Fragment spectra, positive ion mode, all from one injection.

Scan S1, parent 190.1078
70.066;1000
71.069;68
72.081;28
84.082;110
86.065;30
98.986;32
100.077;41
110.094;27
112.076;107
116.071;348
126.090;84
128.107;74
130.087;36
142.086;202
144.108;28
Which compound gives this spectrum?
Tentative composition C8H16NO4+. Retention 0.3 min.

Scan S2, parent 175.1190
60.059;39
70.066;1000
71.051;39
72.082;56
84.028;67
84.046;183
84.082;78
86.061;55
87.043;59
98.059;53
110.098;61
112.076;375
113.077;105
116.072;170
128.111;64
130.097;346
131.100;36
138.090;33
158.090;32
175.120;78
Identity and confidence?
Composition C6H15N4O2+; not identified further. A better scan would help confirm this. Retention 0.3 min.

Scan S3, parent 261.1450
70.067;107
84.046;259
84.082;774 C5H10N+
85.085;96
86.097;1000 C5H12N+
87.034;103
100.021;172
110.060;93 C6H8NO+
113.072;127
114.055;99 C5H8NO2+
116.071;185 C5H10NO2+
128.070;189 C6H10NO2+
129.102;101 C6H13N2O+
130.050;880 C5H8NO3+
130.086;96 C6H12NO2+
131.059;121
131.081;446 C5H11N2O2+
132.101;443
136.041;92
140.071;142 C7H10NO2+
142.086;196 C7H12NO2+
143.118;106 C7H15N2O+
144.106;124
146.028;266
147.076;123 C5H11N2O3+
148.061;155 C5H10NO4+
151.122;201
168.104;148
170.083;183
182.119;184
195.112;304 C10H15N2O2+ (CH6O3 lost)
196.115;138
200.129;414 C10H18NO3+ (CH3NO2 lost)
213.124;240 C10H17N2O3+ (CH4O2 lost)
216.122;101
228.126;146
Annotation?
Likely formula C11H20N2O5 ([M+H]+, ion C11H21N2O5+). Likely class: Carboxylic acids and derivatives. Retention 0.4 min.
Candidates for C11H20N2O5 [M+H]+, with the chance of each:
  gamma-Glu-Ile, CCC(C)C(NC(=O)CCC(N)C(=O)O)C(=O)O, p=0.21
  gamma-Glutamylleucine, CC(C)CC(NC(=O)CCC(N)C(=O)O)C(=O)O, p=0.06
  Glu-Leu, CC(C)CC(NC(=O)C(N)CCC(=O)O)C(=O)O, p=0.04
  not listed, p=0.69

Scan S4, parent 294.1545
84.043;74
84.081;64 C5H10N+
86.098;117
87.042;82
97.030;64
116.070;188 C5H10NO2+
120.081;756 C8H10N+
121.082;68
122.059;113 C7H8NO+
128.072;109 C6H10NO2+
128.107;147 C7H14NO+
130.049;159
130.088;79
132.102;157 C6H14NO2+
136.074;142
143.056;67
144.104;102
147.116;72
161.069;231
162.055;80 C9H8NO2+
164.106;128
166.084;101
168.100;75
170.115;86
182.082;88 C9H12NO3+
196.094;79
202.071;75
210.111;314
212.128;290 C11H18NO3+ (CH6O4 lost)
230.139;1000 C11H20NO4+ (CH2O2 + H2O lost)
231.143;86
246.096;101
256.081;162
258.133;562 C12H20NO5+ (2 H2O lost)
259.140;75
276.143;453
What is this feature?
[M+H]+ of C12H23NO7; a weak lead is CC(C)CC(NC(C=O)C(O)C(O)C(O)CO)C(=O)O or something close to it. Likely class: Carboxylic acids and derivatives. Retention 0.4 min.
Candidates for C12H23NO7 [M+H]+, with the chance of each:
  CC(C)CC(NC(C=O)C(O)C(O)C(O)CO)C(=O)O, p=0.43
  CC(C)CC(NCC(=O)C(O)C(O)C(O)CO)C(=O)O, p=0.04
  CC(C)(C)C(N)C(=O)OCC(=O)C(O)C(O)C(O)CO, p=0.03
  not listed, p=0.50

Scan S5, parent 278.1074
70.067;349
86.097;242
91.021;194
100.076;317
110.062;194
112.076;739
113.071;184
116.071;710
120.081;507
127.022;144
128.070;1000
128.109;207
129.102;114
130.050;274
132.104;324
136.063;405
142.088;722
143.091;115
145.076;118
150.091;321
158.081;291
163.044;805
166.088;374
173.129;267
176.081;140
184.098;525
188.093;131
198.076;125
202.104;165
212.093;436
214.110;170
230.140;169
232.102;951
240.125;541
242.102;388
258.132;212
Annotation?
Neutral losses: CH2O2 to 232.102. Low-mass fragments fit 150.091 C9H12NO+, 145.076 C9H9N2+, 130.050 C5H8NO3+, 120.081 C8H10N+, 116.071 C5H10NO2+, 113.071 C5H9N2O+, 112.076 C6H10NO+, 100.076 C5H10NO+, 86.097 C5H12N+. Possible markers: 120.081 (phenylalanine immonium), 86.097 (leucine or isoleucine immonium). Formula: undetermined. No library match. Retention 0.4 min.

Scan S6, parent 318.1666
70.067;125
72.082;145 C4H10N+
84.045;105 C4H6NO+
84.084;63
86.097;1000 C5H12N+
87.100;69
102.053;105
112.077;85
116.071;146 C5H10NO2+
128.071;70 C6H10NO2+
130.050;231 C5H8NO3+
131.080;75
134.044;99
136.073;91
140.071;85 C7H10NO2+
142.085;66
143.118;334 C7H15N2O+
147.076;77 C5H11N2O3+
154.088;70
157.132;193
158.083;61
171.151;92
173.128;367 C8H17N2O2+
183.114;74
185.166;208 C10H21N2O+
187.071;65
198.112;188 C10H16NO3+
203.101;88
217.117;233
222.113;69 C12H16NO3+ (CH8N2O3 lost)
228.084;110
238.108;95 C12H16NO4+ (CH8N2O2 lost)
246.097;109 C10H16NO6+ (C3H8N2 lost)
256.081;83
274.128;145 C12H20NO6+ (CH4N2 lost)
284.112;713
Identity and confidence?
Likely formula C13H23N3O6 ([M+H]+, ion C13H24N3O6+). Retention 0.5 min.
Candidates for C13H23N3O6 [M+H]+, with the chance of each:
  Leu-Gly-Glu, CC(C)CC(N)C(=O)NCC(=O)NC(CCC(=O)O)C(=O)O, p=0.15
  Leu-Ala-Asp, CC(C)CC(N)C(=O)NC(C)C(=O)NC(CC(=O)O)C(=O)O, p=0.10
  Gly-Leu-Glu, CC(C)CC(NC(=O)CN)C(=O)NC(CCC(=O)O)C(=O)O, p=0.09
  Leu-Glu-Gly, CC(C)CC(N)C(=O)NC(CCC(=O)O)C(=O)NCC(=O)O, p=0.05
  Gly-Ile-Glu, CCC(C)C(NC(=O)CN)C(=O)NC(CCC(=O)O)C(=O)O, p=0.04
  not listed, p=0.57

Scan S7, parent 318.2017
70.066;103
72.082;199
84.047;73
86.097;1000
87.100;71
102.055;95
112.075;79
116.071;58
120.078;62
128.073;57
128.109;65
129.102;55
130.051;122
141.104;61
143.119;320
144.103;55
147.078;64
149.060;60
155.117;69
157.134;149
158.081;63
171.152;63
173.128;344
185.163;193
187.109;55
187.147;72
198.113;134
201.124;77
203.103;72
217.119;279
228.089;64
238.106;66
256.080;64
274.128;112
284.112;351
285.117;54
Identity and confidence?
Low-mass fragments fit 158.081 C7H12NO3+, 157.134 C8H17N2O+, 143.119 C7H15N2O+, 129.102 C6H13N2O+, 116.071 C5H10NO2+, 102.055 C4H8NO2+, 86.097 C5H12N+, 70.066 C4H8N+. Possible markers: 86.097 (leucine or isoleucine immonium). Formula: undetermined. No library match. Retention 0.5 min.

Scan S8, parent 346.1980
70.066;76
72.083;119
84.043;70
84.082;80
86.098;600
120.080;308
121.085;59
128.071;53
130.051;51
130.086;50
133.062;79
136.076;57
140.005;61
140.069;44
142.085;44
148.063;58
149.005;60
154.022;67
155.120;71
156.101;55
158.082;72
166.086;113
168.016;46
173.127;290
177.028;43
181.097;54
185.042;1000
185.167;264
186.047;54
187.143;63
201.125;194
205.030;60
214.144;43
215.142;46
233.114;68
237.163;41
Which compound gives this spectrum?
Low-mass fragments fit 136.076 C8H10NO+, 130.051 C5H8NO3+, 128.071 C6H10NO2+. Formula: undetermined. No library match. Retention 0.6 min.

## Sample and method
Source given for the study: food metagenome
MS platform: maXis
Material: sauvignon blanc
Method: dilution 1x
Dataset: GFOP - subsets - Qemistree
Repository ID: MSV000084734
